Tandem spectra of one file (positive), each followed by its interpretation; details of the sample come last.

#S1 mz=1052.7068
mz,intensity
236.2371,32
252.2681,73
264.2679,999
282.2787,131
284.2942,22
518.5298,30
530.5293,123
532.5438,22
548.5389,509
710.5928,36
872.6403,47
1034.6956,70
C54H102NO18+; most likely C54H101NO18 as [M+H]+. No structure assigned. Class: Sphingolipids. Retention 10.2 min. Collision energy 25.
Ranked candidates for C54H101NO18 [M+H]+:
- CCCCCCCCCCCCCC=CC(O)C(COC1OC(CO)C(OC2OC(CO)C(OC3OC(CO)C(O)C(O)C3O)C(O)C2O)C(O)C1O)NC(=O)CCCCCCCCCCCCCCCCC: 0.09
- iGb3Cer d18:1/18:0, CCCCCCCCCCCCCC=CC(O)C(COC1OC(CO)C(OC2OC(CO)C(O)C(OC3OC(CO)C(O)C(O)C3O)C2O)C(O)C1O)NC(=O)CCCCCCCCCCCCCCCCC: 0.06
- other: 0.85
Fragment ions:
- 252.2681 C17H34N+
- 264.2679 C18H34N+
- 282.2787 C18H36NO+

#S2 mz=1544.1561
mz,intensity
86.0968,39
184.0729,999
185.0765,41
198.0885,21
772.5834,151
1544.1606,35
Tentative composition C86H165N2O16P2+. Retention 10.2 min. Collision energy 25.
Fragment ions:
- 184.0729 C5H15NO4P+
- 1544.1606 C86H165N2O16P2+ (precursor)

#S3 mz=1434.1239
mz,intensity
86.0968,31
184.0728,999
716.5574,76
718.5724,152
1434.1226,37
Probably PC O-31:0, C39H80NO7P, as [2M+Na]+. Another ion of the same compound would help confirm this. Retention 10.2 min. Collision energy 25.

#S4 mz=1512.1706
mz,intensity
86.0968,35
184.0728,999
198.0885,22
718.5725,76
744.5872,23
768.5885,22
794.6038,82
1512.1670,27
Tentative composition C86H165N2O14P2+. Retention 10.2 min. Collision energy 25.
Fragment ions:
- 184.0728 C5H15NO4P+
- 1512.1670 C86H165N2O14P2+ (precursor)

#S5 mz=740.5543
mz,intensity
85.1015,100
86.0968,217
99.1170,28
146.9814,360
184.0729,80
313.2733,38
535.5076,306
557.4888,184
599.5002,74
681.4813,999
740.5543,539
Tentatively the lipid PC O-32:1 (C40H80NO7P, [M+Na]+). Retention 10.2 min. Collision energy 25.
Fragment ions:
- 85.1015 C6H13+
- 86.0968 C5H12N+
- 146.9814 C2H5NaO4P+
- 681.4813 C37H71NaO7P+ (loss of C3H9N)
- 740.5543 C40H80NNaO7P+ (precursor)

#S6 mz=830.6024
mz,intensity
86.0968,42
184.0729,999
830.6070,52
Tentative composition C49H85NO7P+. Retention 10.2 min. Collision energy 25.
Fragment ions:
- 86.0968 C5H12N+
- 184.0729 C5H15NO4P+
- 830.6070 C49H85NO7P+ (precursor)

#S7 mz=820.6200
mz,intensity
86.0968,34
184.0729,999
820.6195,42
C48H87NO7P+; most likely C48H86NO7P as [M+H]+. No structure assigned. Class: Glycerophospholipids. Retention 10.3 min. Collision energy 25.
Fragment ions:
- 184.0729 C5H15NO4P+
- 820.6195 C48H87NO7P+ (precursor)

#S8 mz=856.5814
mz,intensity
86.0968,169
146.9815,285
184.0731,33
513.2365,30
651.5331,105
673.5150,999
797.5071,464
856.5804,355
Tentatively the lipid PC 40:6 (C48H84NO8P, [M+Na]+). Retention 10.3 min. Collision energy 25.
Fragment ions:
- 86.0968 C5H12N+
- 146.9815 C2H5NaO4P+
- 797.5071 C45H75NaO8P+ (loss of C3H9N)
- 856.5804 C48H84NNaO8P+ (precursor)

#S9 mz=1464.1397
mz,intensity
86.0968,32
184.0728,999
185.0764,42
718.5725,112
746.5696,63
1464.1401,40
Tentatively the lipid SM 34:0;O3 (C39H81N2O7P, [2M+Na]+). Another ion of the same compound would help confirm this. Retention 10.1 min. Collision energy 25.

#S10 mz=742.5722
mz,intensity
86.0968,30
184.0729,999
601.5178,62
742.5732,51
C42H81NO7P+; most likely C42H80NO7P as [M+H]+. No structure assigned. Class: Glycerophospholipids. Retention 10.2 min. Collision energy 25.
Fragment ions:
- 184.0729 C5H15NO4P+
- 601.5178 C39H69O4+
- 742.5732 C42H81NO7P+ (precursor)

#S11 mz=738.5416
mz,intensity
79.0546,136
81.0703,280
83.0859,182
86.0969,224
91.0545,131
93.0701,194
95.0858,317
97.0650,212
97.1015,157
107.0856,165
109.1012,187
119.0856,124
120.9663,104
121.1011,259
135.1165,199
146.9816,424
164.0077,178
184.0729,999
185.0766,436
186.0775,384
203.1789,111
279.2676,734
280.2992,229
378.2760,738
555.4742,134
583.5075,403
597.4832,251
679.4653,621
Ion formula C42H77NO7P+; adduct and structure open. Class: Glycerophospholipids. A better scan would help confirm this. Retention 10.3 min. Collision energy 25.
Fragment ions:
- 79.0546 C6H7+
- 81.0703 C6H9+
- 83.0859 C6H11+
- 86.0969 C5H12N+
- 91.0545 C7H7+
- 93.0701 C7H9+
- 95.0858 C7H11+
- 97.0650 C6H9O+
- 97.1015 C7H13+
- 107.0856 C8H11+
- 109.1012 C8H13+
- 119.0856 C9H11+
- 121.1011 C9H13+
- 135.1165 C10H15+
- 184.0729 C5H15NO4P+
- 203.1789 C15H23+
- 279.2676 C19H35O+
- 280.2992 C19H38N+
- 378.2760 C19H41NO4P+
- 583.5075 C39H67O3+

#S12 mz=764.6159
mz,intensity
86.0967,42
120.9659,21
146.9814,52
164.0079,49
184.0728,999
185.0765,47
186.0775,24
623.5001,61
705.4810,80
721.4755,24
Tentative composition C42H87NO8P+. Retention 10.3 min. Collision energy 25.
Fragment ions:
- 86.0967 C5H12N+
- 184.0728 C5H15NO4P+
- 623.5001 C34H72O7P+

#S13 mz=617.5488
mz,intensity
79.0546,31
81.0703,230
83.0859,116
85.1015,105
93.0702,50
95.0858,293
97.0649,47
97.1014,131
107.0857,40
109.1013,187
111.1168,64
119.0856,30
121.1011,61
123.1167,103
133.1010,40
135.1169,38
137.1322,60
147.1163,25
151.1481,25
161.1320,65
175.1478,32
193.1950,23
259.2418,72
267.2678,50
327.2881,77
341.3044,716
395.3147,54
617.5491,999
Tentative composition C40H73O4+. Retention 10.3 min. Collision energy 25.
Fragment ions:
- 79.0546 C6H7+
- 81.0703 C6H9+
- 83.0859 C6H11+
- 85.1015 C6H13+
- 93.0702 C7H9+
- 95.0858 C7H11+
- 97.0649 C6H9O+
- 97.1014 C7H13+
- 107.0857 C8H11+
- 109.1013 C8H13+
- 111.1168 C8H15+
- 119.0856 C9H11+
- 121.1011 C9H13+
- 123.1167 C9H15+
- 133.1010 C10H13+
- 135.1169 C10H15+
- 137.1322 C10H17+
- 161.1320 C12H17+
- 175.1478 C13H19+
- 259.2418 C19H31+
- 267.2678 C18H35O+
- 341.3044 C21H41O3+
- 395.3147 C24H43O4+
- 617.5491 C40H73O4+ (precursor)

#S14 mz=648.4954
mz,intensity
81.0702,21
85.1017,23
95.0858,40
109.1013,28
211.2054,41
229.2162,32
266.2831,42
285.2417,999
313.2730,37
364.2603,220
Tentatively the lipid PE O-30:1 (C35H70NO7P, [M+H]+). Retention 10.2 min. Collision energy 25.
Fragment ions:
- 211.2054 C14H27O+
- 285.2417 C17H33O3+
- 364.2603 C18H39NO4P+

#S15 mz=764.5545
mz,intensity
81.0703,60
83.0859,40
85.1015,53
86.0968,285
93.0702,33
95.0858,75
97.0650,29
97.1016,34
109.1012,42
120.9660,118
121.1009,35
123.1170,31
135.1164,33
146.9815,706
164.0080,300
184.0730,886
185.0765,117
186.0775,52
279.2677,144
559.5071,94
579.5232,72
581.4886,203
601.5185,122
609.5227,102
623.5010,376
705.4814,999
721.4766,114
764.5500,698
Neutral losses: C3H9N to 705.4814. Fragments with one fitting formula: 95.0858 C7H11+, 86.0968 C5H12N+, 85.1015 C6H13+, 81.0703 C6H9+. Retention 10.2 min. Collision energy 25.

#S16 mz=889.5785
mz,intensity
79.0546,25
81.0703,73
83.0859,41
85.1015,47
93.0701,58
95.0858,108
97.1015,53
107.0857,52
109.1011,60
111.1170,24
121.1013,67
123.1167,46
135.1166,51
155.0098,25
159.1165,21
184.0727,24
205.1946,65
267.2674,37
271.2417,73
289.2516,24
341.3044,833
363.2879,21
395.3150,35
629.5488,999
Tentatively the lipid PI 38:3 (C47H85O13P, [M+H]+). Retention 10.2 min. Collision energy 25.
Fragment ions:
- 81.0703 C6H9+
- 83.0859 C6H11+
- 85.1015 C6H13+
- 93.0701 C7H9+
- 95.0858 C7H11+
- 97.1015 C7H13+
- 107.0857 C8H11+
- 109.1011 C8H13+
- 121.1013 C9H13+
- 123.1167 C9H15+
- 135.1166 C10H15+
- 205.1946 C15H25+
- 271.2417 C20H31+
- 341.3044 C21H41O3+
- 629.5488 C41H73O4+

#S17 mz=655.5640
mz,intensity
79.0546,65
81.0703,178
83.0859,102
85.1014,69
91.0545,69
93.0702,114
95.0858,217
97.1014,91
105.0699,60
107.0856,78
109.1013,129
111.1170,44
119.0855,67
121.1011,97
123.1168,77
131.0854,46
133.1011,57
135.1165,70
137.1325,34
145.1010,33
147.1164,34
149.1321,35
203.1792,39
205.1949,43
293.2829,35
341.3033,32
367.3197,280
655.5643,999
C43H75O4+; most likely C43H76O5 as [M+H-H2O]+. No structure assigned. Retention 10.3 min. Collision energy 25.
Fragment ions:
- 79.0546 C6H7+
- 81.0703 C6H9+
- 83.0859 C6H11+
- 85.1014 C6H13+
- 91.0545 C7H7+
- 93.0702 C7H9+
- 95.0858 C7H11+
- 97.1014 C7H13+
- 105.0699 C8H9+
- 107.0856 C8H11+
- 109.1013 C8H13+
- 111.1170 C8H15+
- 119.0855 C9H11+
- 121.1011 C9H13+
- 123.1168 C9H15+
- 131.0854 C10H11+
- 133.1011 C10H13+
- 135.1165 C10H15+
- 137.1325 C10H17+
- 145.1010 C11H13+
- 147.1164 C11H15+
- 149.1321 C11H17+
- 203.1792 C15H23+
- 205.1949 C15H25+
- 367.3197 C23H43O3+
- 655.5643 C43H75O4+ (precursor)

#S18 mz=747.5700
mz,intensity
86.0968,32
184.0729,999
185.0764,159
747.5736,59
Probably PC 33:1, C41H80NO8P, as [M+H]+. What was isolated is the M+1 isotope of that ion. Retention 10.2 min. Collision energy 25.

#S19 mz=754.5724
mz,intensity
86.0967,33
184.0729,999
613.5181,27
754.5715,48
Tentative composition C43H81NO7P+. Retention 10.3 min. Collision energy 25.
Fragment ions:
- 184.0729 C5H15NO4P+
- 754.5715 C43H81NO7P+ (precursor)

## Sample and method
Source: Homo sapiens
MS platform: ABI Sciex 6600 TripleTOF
Genotype: circLARP2 knockout
Strain: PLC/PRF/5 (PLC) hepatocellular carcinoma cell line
Material: Cultured cells
Run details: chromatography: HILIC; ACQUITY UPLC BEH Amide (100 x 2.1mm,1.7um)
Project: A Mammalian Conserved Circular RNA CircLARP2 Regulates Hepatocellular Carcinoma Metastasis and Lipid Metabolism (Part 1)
